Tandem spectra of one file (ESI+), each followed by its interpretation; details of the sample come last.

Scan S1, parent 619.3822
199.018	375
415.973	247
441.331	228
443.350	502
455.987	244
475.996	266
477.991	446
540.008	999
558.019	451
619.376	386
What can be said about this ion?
Neutral losses: C6H8O6 to 443.350. Tentative composition C33H56NaO9+. Some main peaks are unassigned, so the spectrum may be mixed. RT 5.7 min.

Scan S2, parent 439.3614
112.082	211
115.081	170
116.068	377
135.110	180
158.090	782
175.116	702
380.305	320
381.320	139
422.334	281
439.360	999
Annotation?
Neutral losses: NH3 to 422.334. C24H47N4O3+; most likely C24H46N4O3 as [M+H]+. No structure assigned. Confidence 0.80. RT 5.7 min.

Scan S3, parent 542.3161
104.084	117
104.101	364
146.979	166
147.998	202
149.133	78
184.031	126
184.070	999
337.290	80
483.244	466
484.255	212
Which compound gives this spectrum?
Neutral losses: C3H9N to 483.244. Tentative composition C26H50NNaO7P+. Likely class: Glycerophospholipids. This scan alone may not settle the call. Confidence 0.71. RT 5.7 min.

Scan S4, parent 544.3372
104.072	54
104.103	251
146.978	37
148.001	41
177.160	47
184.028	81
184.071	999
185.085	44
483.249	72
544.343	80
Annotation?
Tentative composition C28H51NO7P+. This scan alone may not settle the call. Confidence 0.90. RT 5.8 min.

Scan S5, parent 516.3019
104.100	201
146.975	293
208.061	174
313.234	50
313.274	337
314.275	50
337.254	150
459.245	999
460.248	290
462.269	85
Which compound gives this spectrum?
Tentatively Taurocholic acid, CC(CCC(=O)NCCS(=O)(=O)O)C1CCC2C3C(O)CC4CC(O)CCC4(C)C3CC(O)C12C or a related isomer (C26H45NO7S, [M+H]+). This scan alone may not settle the call. Confidence 0.56. RT 5.9 min.

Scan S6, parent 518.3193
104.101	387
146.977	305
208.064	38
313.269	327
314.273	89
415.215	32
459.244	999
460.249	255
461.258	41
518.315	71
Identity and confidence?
Neutral losses: C3H9N to 459.244. A weak lead: LPC 16:0, C24H50NO7P, [M+Na]+. RT 5.9 min.

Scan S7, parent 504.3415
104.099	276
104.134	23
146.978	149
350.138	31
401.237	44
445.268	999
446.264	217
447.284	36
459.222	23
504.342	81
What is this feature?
Neutral losses: C3H9N to 445.268. Tentative composition C24H52NNaO6P+. Confidence 0.62. RT 6.0 min.

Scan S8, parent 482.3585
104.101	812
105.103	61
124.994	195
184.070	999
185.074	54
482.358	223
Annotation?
Composition C24H53NO6P+; not identified further. This scan alone may not settle the call. Some main peaks are unassigned, so the spectrum may be mixed. RT 6.0 min.

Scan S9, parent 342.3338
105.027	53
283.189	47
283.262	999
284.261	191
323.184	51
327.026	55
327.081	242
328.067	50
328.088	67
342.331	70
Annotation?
Neutral losses: C3H9N to 283.262. Tentatively hexadecanoylcholine, CCCCCCCCCCCCCCCC(=O)OCC[N+](C)(C)C or a related isomer (C21H44NO2, [M]+). Confidence 0.67. RT 6.1 min.
Ranked candidates for C21H44NO2 [M]+: hexadecanoylcholine, CCCCCCCCCCCCCCCC(=O)OCC[N+](C)(C)C 0.67 | none of these 0.33

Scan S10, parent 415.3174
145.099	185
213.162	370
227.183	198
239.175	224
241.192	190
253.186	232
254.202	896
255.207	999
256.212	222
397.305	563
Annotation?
Neutral losses: H2O to 397.305. Composition C27H43O3+; not identified further. Some main peaks are unassigned, so the spectrum may be mixed. RT 6.3 min.

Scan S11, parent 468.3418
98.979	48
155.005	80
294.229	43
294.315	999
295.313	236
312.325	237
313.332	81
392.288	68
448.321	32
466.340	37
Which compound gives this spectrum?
Probably LPE O-18:0, C23H50NO6P, as [M+H]+. Confidence 0.87. RT 6.5 min.

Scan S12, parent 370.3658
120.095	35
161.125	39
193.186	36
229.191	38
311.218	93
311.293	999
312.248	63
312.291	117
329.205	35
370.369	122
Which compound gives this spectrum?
Neutral losses: C3H9N to 311.293. Tentatively Choline stearate, CCCCCCCCCCCCCCCCCC(=O)OCC[N+](C)(C)C or a related isomer (C23H48NO2, [M]+). This scan alone may not settle the call. Confidence 0.69. RT 6.6 min.
Ranked candidates for C23H48NO2 [M]+: Choline stearate, CCCCCCCCCCCCCCCCCC(=O)OCC[N+](C)(C)C 0.69 | none of these 0.31

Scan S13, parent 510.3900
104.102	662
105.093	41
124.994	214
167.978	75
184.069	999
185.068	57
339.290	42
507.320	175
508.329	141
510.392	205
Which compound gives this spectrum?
Composition C26H57NO6P+; not identified further. This scan alone may not settle the call. Some main peaks are unassigned, so the spectrum may be mixed. RT 6.6 min.

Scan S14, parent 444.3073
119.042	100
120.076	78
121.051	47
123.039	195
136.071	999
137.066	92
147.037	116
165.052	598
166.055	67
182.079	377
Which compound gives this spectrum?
Tentative composition C27H42NO4+. This scan alone may not settle the call. Some main peaks are unassigned, so the spectrum may be mixed. RT 6.6 min.

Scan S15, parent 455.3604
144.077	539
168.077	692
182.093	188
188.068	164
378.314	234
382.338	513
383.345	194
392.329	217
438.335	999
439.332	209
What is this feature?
Neutral losses: NH3 to 438.335. Formula candidates: C24H47N4O4+ 0.30; C27H48N2NaO2+ 0.08. RT 6.8 min.

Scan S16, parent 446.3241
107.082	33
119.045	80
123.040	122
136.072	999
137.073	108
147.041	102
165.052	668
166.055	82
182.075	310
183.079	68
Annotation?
Composition C27H44NO4+; not identified further. This scan alone may not settle the call. Some main peaks are unassigned, so the spectrum may be mixed. RT 6.9 min.

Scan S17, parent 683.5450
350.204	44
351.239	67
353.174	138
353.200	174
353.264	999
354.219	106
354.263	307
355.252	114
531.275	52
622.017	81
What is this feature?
Composition C38H76NaO8+; not identified further. This scan alone may not settle the call. Confidence 0.93. RT 7.1 min.

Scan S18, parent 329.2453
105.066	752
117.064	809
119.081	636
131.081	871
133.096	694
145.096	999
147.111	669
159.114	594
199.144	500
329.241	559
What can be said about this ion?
Low-mass fragments fit 147.111 C6H15N2O2+, 117.064 C4H9N2O2+. Formula candidates: C17H33N2O4+ 0.10. RT 7.1 min.

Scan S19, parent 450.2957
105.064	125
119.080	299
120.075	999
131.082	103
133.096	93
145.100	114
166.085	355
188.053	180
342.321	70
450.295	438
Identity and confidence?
Composition C27H41NNaO3+; not identified further. This ion alone may not settle the call. RT 7.2 min.

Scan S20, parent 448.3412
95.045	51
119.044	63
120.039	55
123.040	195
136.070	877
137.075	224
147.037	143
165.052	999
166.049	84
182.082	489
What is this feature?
Composition C27H46NO4+; not identified further. This scan alone may not settle the call. Confidence 0.98. RT 7.3 min.

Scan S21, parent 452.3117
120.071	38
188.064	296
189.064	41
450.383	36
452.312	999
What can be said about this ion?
Composition C27H43NNaO3+; not identified further. This ion alone may not settle the call. RT 7.5 min.

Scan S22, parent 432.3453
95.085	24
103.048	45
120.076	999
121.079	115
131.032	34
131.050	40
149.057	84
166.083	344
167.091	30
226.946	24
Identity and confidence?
Composition C27H46NO3+; not identified further. This scan alone may not settle the call. Some main peaks are unassigned, so the spectrum may be mixed. RT 7.9 min.

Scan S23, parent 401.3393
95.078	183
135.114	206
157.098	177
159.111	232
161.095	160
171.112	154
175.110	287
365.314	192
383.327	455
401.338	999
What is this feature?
Neutral losses: H2O to 383.327. Composition C27H45O2+; not identified further. RT 8.0 min.

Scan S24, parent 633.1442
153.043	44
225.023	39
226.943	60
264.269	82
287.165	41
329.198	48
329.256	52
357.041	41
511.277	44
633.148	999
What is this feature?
Reads as siloxane background ion. This scan alone may not settle the call. Confidence 0.92. RT 8.1 min.

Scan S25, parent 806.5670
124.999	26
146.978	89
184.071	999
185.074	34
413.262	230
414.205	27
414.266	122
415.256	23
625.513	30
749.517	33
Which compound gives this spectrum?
C46H81NO8P+; most likely C46H80NO8P as [M+H]+. No structure assigned. This scan alone may not settle the call. Confidence 0.84. RT 8.1 min.

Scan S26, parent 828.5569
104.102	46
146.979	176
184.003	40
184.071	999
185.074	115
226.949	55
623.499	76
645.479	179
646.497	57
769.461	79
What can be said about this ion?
Tentative composition C46H80NNaO8P+. This scan alone may not settle the call. Confidence 0.86. RT 8.3 min.

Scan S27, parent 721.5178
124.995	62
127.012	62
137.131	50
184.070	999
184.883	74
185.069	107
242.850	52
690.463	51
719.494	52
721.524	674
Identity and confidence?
Tentative composition C41H74N2O6P+. This scan alone may not settle the call. RT 8.4 min.

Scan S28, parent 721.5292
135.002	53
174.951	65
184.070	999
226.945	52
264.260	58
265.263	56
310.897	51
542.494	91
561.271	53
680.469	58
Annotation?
Tentative composition C41H74N2O6P+. This scan alone may not settle the call. RT 8.5 min.

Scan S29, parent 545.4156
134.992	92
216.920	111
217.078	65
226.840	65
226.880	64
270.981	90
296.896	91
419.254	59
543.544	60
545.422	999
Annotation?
Tentative composition C32H58NaO5+. This scan alone may not settle the call. RT 8.5 min.

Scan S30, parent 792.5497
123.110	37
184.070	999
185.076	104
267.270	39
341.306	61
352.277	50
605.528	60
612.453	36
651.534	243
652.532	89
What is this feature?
Neutral losses: C2H8NO4P to 651.534. Composition C45H79NO8P+; not identified further. RT 8.5 min.

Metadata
Source given for the study: animalia
Mass spectrometer: maXis
Preparation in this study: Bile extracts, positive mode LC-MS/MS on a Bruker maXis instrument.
Material: bile
Method: positive mode LC-MS/MS, maXis
Title: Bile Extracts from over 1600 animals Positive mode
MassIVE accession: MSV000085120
